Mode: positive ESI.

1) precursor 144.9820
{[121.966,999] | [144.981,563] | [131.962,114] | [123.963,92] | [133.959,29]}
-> Reads as inorganic or metal-containing ion. tR 844 s.

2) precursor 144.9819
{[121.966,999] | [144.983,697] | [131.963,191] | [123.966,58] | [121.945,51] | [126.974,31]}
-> Reads as inorganic or metal-containing ion. tR 845 s.

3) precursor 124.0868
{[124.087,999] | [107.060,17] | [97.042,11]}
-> Likely formula C6H9N3 ([M+H]+, ion C6H10N3+). This scan alone may not settle the call. tR 845 s.
Annotated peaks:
  107.060: C6H7N2+
  124.087: C6H10N3+ (precursor)
Structure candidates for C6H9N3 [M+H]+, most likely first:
  2-amino-4,6-dimethylpyrimidine, Cc1cc(C)nc(N)n1: 0.30
  benzene-1,3,5-triamine, Nc1cc(N)cc(N)c1: 0.09
  2,5-dimethylpyrimidin-4-amine, Cc1ncc(C)c(N)n1: 0.05
  something else: 0.56

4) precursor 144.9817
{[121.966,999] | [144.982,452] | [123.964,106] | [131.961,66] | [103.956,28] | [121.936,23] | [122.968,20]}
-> Reads as inorganic or metal-containing ion. tR 845 s.

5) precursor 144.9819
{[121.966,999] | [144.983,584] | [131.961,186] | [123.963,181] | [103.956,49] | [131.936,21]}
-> Reads as inorganic or metal-containing ion. tR 846 s.

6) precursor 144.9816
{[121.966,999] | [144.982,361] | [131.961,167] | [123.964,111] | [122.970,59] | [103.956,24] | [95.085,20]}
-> Reads as inorganic or metal-containing ion. tR 847 s.

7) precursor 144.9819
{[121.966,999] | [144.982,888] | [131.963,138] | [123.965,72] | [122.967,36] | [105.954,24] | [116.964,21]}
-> Reads as inorganic or metal-containing ion. tR 848 s.

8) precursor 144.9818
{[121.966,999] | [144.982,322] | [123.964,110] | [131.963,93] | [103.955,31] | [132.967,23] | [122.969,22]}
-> Reads as inorganic or metal-containing ion. tR 849 s.

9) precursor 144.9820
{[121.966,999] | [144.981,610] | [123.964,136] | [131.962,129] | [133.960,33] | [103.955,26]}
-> Reads as inorganic or metal-containing ion. tR 849 s.

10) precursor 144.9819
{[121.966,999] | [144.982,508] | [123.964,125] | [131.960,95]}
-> Reads as inorganic or metal-containing ion. tR 850 s.

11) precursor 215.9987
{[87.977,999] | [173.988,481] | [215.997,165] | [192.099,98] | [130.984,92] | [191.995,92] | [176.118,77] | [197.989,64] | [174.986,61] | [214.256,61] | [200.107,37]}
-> Reads as inorganic or metal-containing ion. tR 850 s.

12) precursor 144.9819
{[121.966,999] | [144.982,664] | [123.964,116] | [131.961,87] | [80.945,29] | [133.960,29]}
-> Reads as inorganic or metal-containing ion. tR 851 s.

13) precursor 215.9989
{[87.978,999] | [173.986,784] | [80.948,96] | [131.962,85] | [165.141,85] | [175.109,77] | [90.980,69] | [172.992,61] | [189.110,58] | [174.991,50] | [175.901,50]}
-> Reads as inorganic or metal-containing ion. This scan alone may not settle the call. tR 851 s.

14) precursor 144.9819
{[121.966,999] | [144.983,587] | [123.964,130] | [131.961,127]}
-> Reads as inorganic or metal-containing ion. tR 851 s.

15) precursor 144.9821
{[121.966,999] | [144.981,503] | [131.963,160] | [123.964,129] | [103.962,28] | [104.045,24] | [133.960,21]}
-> Reads as inorganic or metal-containing ion. tR 852 s.

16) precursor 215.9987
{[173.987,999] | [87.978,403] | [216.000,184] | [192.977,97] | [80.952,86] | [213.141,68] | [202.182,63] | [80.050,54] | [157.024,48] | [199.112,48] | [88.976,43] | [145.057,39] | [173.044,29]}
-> Reads as inorganic or metal-containing ion. This scan alone may not settle the call. tR 853 s.

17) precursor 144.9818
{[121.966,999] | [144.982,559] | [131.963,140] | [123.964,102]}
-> Reads as inorganic or metal-containing ion. tR 853 s.

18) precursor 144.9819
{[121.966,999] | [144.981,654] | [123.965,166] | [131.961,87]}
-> Reads as inorganic or metal-containing ion. tR 854 s.

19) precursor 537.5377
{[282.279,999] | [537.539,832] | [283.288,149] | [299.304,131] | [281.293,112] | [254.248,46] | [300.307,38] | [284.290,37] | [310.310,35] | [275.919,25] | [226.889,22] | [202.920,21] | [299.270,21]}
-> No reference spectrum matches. Tentative formulas, best first: C34H69N2O2+ (64% of fragment height). tR 855 s.

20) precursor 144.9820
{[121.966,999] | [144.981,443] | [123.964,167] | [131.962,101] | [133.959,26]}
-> Reads as inorganic or metal-containing ion. tR 855 s.

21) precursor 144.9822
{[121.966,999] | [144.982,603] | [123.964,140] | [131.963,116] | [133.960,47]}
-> Reads as inorganic or metal-containing ion. tR 856 s.

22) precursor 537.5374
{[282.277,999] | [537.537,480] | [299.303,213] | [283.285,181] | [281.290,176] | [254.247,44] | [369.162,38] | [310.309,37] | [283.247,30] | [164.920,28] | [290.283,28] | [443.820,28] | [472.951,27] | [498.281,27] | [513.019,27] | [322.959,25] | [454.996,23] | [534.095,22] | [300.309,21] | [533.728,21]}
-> Tentatively N-[2-(hexadecanoylamino)ethyl]hexadecanamide, CCCCCCCCCCCCCCCC(=O)NCCNC(=O)CCCCCCCCCCCCCCC or a related isomer (C34H68N2O2, [M+H]+). tR 857 s.
Annotated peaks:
  254.247: C16H32NO+
  282.277: C18H36NO+
  299.303: C18H39N2O+
  537.537: C34H69N2O2+ (precursor)
Structure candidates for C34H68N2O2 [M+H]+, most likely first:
  N-[2-(hexadecanoylamino)ethyl]hexadecanamide, CCCCCCCCCCCCCCCC(=O)NCCNC(=O)CCCCCCCCCCCCCCC: 0.66
  something else: 0.34

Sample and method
Sample origin: Citrus sinensis
Acquired on: maXis 4G
Extract: ethanol (100%)
Material: leaf
Dataset: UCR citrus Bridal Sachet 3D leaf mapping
